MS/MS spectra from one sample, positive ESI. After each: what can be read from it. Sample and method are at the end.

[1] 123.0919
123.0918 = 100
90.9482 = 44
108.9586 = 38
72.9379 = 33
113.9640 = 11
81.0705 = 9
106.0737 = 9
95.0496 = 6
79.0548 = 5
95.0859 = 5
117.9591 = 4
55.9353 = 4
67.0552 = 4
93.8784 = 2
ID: Ion formula probably C7H11N2+. This spectrum alone may not be enough to confirm it. Some main peaks are unassigned, so the spectrum may be mixed. Elutes at 338 s.

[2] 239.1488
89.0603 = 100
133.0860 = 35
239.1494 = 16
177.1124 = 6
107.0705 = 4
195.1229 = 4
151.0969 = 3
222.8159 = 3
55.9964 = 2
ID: Likely pentaethylene glycol, OCCOCCOCCOCCOCCO (C10H22O6, [M+H]+). Class: Organooxygen compounds. Elutes at 338 s.
Candidates for C10H22O6 [M+H]+, with the chance of each: 90% pentaethylene glycol, OCCOCCOCCOCCOCCO; 10% other
Assigned peaks: m/z 89.0603 C4H9O2+ (piece *CCOCCO); m/z 133.0860 C6H13O3+ (piece *CCOCCOCCO); m/z 177.1124 C8H17O4+ (piece *CCOCCOCCOCCO); m/z 239.1494 C10H23O6+ precursor

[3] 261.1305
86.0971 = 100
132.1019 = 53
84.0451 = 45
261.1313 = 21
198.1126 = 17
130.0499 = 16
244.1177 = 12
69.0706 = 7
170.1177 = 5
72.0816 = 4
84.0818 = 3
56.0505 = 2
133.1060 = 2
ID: By mass alone: 132.1019 C6H14NO2+, 69.0706 C5H9+. No confident formula. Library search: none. Elutes at 340 s.

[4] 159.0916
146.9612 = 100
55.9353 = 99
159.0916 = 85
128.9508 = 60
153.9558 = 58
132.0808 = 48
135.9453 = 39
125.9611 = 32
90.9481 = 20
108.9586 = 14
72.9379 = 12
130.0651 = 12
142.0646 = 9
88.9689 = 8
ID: Likely inorganic or metal-containing ion. Elutes at 344 s.

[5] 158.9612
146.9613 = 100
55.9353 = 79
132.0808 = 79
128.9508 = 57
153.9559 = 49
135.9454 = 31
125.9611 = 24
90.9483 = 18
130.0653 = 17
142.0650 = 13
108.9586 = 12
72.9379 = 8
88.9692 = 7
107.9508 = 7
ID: Likely inorganic or metal-containing ion. Elutes at 345 s.

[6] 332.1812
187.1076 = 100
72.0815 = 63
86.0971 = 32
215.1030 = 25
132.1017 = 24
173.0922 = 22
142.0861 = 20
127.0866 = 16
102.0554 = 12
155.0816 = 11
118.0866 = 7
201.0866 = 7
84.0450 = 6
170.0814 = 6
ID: Tentatively Asp-Val-Val, CC(C)C(NC(=O)C(NC(=O)C(N)CC(=O)O)C(C)C)C(=O)O or a related isomer (C14H25N3O6, [M+H]+). Class: Polypeptides. Elutes at 345 s.
Candidates for C14H25N3O6 [M+H]+, with the chance of each: 62% Asp-Val-Val, CC(C)C(NC(=O)C(NC(=O)C(N)CC(=O)O)C(C)C)C(=O)O; 38% other
Assigned peaks: m/z 72.0815 C4H10N+; m/z 84.0450 C4H6NO+; m/z 86.0971 C5H12N+; m/z 102.0554 C4H8NO2+; m/z 118.0866 C5H12NO2+; m/z 127.0866 C6H11N2O+; m/z 132.1017 C6H14NO2+; m/z 142.0861 C7H12NO2+; m/z 155.0816 C7H11N2O2+; m/z 170.0814 C8H12NO3+; m/z 173.0922 C7H13N2O3+; m/z 187.1076 C8H15N2O3+; m/z 215.1030 C9H15N2O4+

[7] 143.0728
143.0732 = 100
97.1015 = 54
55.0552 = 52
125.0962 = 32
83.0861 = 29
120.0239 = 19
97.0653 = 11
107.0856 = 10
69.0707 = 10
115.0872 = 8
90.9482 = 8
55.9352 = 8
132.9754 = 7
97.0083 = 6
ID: By mass alone: 83.0861 C6H11+, 69.0707 C5H9+. No confident formula. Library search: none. Elutes at 346 s.

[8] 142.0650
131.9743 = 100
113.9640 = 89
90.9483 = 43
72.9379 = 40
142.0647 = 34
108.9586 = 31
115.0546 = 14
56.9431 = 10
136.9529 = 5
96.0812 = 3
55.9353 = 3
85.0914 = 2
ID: Ion formula C10H8N+; adduct and structure open. Possibly formed in the source. Some main peaks are unassigned, so the spectrum may be mixed. Elutes at 346 s.

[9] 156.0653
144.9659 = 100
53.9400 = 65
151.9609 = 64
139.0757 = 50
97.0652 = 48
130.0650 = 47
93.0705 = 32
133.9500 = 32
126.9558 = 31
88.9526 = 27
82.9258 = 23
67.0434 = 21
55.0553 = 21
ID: Ion formula probably C7H10NO3+. Possibly formed in the source. Some main peaks are unassigned, so the spectrum may be mixed. Elutes at 347 s.

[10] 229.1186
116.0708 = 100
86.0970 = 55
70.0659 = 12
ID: Ion formula probably C10H17N2O4+. Class: Carboxylic acids and derivatives. Elutes at 351 s.
Assigned peaks: m/z 70.0659 C4H8N+; m/z 86.0970 C5H12N+; m/z 116.0708 C5H10NO2+

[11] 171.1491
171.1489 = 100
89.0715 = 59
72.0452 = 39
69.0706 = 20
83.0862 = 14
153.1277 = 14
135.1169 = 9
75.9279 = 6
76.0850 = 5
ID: Tentatively 3-Cyclohexyl-1,1-dimethylurea, CN(C)C(=O)NC1CCCCC1 (C9H18N2O, [M+H]+). Elutes at 352 s.
Candidates for C9H18N2O [M+H]+, with the chance of each: 60% 3-Cyclohexyl-1,1-dimethylurea, CN(C)C(=O)NC1CCCCC1; 40% other
Assigned peaks: m/z 69.0706 C5H9+; m/z 72.0452 C3H6NO+ (C6H13N lost); m/z 83.0862 C6H11+ (C3H8N2O lost); m/z 89.0715 C3H9N2O+ (C6H10 lost); m/z 171.1489 C9H19N2O+ precursor

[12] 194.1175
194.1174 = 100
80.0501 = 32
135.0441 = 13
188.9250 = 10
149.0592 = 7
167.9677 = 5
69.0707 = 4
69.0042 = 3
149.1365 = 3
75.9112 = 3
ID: Tentatively 6-pyridin-1-ium-1-ylhexanoic acid, O=C(O)CCCCC[n+]1ccccc1 (C11H16NO2, [M]+). Elutes at 352 s.
Candidates for C11H16NO2 [M]+, with the chance of each: 69% 6-pyridin-1-ium-1-ylhexanoic acid, O=C(O)CCCCC[n+]1ccccc1; 31% other
Assigned peaks: m/z 69.0707 C5H9+; m/z 80.0501 C5H6N+; m/z 135.0441 C8H7O2+ (C3H9N lost); m/z 194.1174 C11H16NO2+ precursor

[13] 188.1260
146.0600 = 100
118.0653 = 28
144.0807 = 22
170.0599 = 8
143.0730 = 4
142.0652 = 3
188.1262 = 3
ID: Ion formula probably C12H15N2+. What was isolated is the M+1 isotope of that ion. Elutes at 352 s.

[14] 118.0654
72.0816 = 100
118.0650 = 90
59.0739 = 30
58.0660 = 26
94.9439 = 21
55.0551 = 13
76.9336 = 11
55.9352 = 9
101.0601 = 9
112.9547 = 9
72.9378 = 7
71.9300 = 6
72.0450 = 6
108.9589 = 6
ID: Ion formula C8H8N+; adduct and structure open. A better scan would help confirm this. Elutes at 355 s.

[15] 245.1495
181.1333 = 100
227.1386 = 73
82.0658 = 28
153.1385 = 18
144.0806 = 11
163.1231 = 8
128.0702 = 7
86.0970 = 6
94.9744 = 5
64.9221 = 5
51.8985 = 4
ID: C11H21N2O4+; most likely C11H20N2O4 as [M+H]+. No structure assigned. Class: Carboxylic acids and derivatives. Elutes at 356 s.
Assigned peaks: m/z 82.0658 C5H8N+; m/z 86.0970 C5H12N+; m/z 128.0702 C6H10NO2+; m/z 144.0806 C10H10N+; m/z 153.1385 C9H17N2+ (C2H4O4 lost); m/z 163.1231 C10H15N2+ (CH6O4 lost); m/z 181.1333 C10H17N2O+ (CH2O2 + H2O lost)

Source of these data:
Instrument: Q Exactive
Method: iterative inclusion list acquisition
Material: sewage sludge
Study: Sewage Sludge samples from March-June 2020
